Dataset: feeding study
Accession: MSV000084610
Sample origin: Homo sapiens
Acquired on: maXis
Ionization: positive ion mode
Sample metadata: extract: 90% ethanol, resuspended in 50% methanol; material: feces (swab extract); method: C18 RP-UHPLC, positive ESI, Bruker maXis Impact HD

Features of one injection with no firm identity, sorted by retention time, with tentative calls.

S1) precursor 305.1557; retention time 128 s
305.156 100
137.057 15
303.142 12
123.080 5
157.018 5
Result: [M+Na]+ of C12H26O7; best candidate, uncertain: Hexaethylene glycol, OCCOCCOCCOCCOCCOCCO. This ion alone may not settle the call. Confidence 0.63.

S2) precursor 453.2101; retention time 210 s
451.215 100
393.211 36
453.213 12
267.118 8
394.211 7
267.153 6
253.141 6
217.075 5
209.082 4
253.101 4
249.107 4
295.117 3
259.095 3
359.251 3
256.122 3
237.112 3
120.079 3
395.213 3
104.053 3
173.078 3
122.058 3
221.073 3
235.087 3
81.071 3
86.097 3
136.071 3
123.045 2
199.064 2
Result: Tentative composition C18H38KO10+. This ion alone may not settle the call. Some main peaks are unassigned, so the spectrum may be mixed.

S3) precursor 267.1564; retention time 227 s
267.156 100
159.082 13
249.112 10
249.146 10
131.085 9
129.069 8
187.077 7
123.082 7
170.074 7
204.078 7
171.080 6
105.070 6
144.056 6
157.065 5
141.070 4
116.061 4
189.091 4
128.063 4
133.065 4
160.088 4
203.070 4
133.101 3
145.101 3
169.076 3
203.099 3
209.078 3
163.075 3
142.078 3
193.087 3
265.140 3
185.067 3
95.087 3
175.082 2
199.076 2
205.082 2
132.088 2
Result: Tentative composition C15H23O4+. A better scan would help confirm this. Confidence 0.86.

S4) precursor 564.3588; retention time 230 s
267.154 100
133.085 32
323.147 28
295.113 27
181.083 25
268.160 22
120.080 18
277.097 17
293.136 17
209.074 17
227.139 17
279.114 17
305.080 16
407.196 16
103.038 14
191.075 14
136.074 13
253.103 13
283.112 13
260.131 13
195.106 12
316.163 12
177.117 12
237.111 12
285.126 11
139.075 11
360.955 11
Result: Tentative composition C24H54NO13+. A better scan would help confirm this. Some main peaks are unassigned, so the spectrum may be mixed.

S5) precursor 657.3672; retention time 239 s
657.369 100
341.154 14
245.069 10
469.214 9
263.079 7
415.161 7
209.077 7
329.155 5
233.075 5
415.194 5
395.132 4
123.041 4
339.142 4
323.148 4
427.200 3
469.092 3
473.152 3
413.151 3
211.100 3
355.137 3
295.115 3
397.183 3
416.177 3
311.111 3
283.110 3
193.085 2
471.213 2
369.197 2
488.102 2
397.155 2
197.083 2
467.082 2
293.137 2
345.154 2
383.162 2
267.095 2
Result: Tentative composition C28H58NaO15+. This ion alone may not settle the call.

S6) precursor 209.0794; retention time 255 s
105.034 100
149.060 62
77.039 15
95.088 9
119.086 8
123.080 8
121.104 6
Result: Likely formula C11H12O4 ([M+H]+, ion C11H13O4+). A better scan would help confirm this. Confidence 0.79.

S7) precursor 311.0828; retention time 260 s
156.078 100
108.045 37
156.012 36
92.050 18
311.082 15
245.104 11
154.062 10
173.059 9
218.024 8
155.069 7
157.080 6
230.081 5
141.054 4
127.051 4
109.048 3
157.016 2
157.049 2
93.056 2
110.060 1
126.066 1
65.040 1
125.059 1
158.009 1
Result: [M+H]+ of C12H14N4O4S, probably Sulfadimethoxine, COc1cc(NS(=O)(=O)c2ccc(N)cc2)nc(OC)n1. Class: Benzene and substituted derivatives. Confidence 0.79.
Ranked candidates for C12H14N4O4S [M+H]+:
- Sulfadimethoxine, COc1cc(NS(=O)(=O)c2ccc(N)cc2)nc(OC)n1: 79%
- sulphamoprine, COc1cc(OC)nc(NS(=O)(=O)c2ccc(N)cc2)n1: 9%
- Sulfadoxine, COc1ncnc(NS(=O)(=O)c2ccc(N)cc2)c1OC: 5%
- none of these: 7%

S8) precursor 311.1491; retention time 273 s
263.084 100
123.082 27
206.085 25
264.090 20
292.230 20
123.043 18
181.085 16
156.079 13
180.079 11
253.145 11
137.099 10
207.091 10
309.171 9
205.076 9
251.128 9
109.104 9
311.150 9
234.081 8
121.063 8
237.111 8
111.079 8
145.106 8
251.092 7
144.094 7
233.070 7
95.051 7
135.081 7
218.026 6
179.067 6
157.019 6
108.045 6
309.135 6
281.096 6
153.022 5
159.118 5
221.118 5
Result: Tentative composition C14H24NaO6+. The call may need more than this one scan. Some main peaks are unassigned, so the spectrum may be mixed.

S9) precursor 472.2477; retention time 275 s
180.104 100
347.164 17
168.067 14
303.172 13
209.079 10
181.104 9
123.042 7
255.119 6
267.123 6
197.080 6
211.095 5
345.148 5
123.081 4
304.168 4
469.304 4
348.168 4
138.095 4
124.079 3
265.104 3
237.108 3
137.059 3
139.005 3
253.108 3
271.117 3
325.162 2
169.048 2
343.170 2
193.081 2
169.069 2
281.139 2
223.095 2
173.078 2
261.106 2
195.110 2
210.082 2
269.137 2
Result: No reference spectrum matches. Candidate ion formulas, none certain: C22H38N3O6S+ (90% of fragment height).

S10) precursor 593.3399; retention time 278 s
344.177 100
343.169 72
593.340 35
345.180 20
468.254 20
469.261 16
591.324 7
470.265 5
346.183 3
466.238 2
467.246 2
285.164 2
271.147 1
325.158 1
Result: Likely formula C33H44N4O6 ([M+H]+, ion C33H45N4O6+). Class: Tetrapyrroles and derivatives. A better scan would help confirm this. Confidence 0.75.
Ranked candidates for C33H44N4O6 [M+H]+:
- CCC1=C(C)C(=O)NC1CC1=NC(=Cc2[nH]c(CC3NC(=O)C(CC)C3C)c(C)c2CCC(=O)O)C(CCC(=O)O)=C1C (in silico): 10%
- CCC=C(C)C(Cc1[nH]c(C=C2N=C(CC3NC(=O)C(C)=C3CC)C(C)=C2CCC(=O)O)c(CCC(=O)O)c1C)NC=O: 3%
- none of these: 87%

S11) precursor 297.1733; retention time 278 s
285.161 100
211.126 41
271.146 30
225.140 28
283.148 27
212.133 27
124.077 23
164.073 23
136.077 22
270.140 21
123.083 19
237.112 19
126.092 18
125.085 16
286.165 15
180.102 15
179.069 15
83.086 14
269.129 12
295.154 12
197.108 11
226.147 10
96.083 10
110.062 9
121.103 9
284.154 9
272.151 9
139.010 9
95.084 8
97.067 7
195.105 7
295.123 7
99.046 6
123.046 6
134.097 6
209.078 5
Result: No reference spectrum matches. Formula: undetermined. Fragments with one fitting formula: 126.092 C7H12NO+, 121.103 C9H13+, 83.086 C6H11+.

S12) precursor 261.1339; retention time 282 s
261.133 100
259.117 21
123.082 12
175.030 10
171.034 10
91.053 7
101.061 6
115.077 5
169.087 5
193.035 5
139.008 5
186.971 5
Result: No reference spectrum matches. Formula: undetermined. Precursor loses C6H10O4 to 115.077. Fragments with one fitting formula: 115.077 C6H11O2+.

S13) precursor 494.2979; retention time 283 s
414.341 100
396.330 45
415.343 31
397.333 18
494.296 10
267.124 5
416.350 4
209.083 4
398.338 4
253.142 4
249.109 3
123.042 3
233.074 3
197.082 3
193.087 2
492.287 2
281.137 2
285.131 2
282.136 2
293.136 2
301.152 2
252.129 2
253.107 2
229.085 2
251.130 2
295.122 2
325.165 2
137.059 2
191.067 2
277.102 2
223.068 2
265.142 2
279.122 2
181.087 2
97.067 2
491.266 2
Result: Likely formula C27H43NO5S ([M+H]+, ion C27H44NO5S+). Some main peaks are unassigned, so the spectrum may be mixed.

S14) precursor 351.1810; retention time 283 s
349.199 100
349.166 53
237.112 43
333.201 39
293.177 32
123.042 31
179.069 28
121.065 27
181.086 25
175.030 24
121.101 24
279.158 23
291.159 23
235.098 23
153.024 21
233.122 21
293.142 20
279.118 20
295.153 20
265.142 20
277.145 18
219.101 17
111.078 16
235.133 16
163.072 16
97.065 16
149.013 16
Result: Tentative composition C17H28NaO6+. The call may need more than this one scan.

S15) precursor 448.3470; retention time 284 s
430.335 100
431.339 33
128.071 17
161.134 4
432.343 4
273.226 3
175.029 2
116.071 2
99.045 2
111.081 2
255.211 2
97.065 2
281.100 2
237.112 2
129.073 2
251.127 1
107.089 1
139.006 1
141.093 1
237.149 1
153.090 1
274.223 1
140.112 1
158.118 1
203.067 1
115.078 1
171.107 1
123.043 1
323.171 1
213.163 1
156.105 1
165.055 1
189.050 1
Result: The ion is C27H46NO4+. A better scan would help confirm this.

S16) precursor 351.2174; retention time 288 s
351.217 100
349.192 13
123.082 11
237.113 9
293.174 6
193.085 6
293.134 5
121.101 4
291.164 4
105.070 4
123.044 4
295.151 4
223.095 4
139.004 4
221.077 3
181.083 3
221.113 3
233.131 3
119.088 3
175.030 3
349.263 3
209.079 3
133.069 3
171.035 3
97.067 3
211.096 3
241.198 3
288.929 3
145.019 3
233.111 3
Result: Tentative composition C20H31O5+. A better scan would help confirm this.
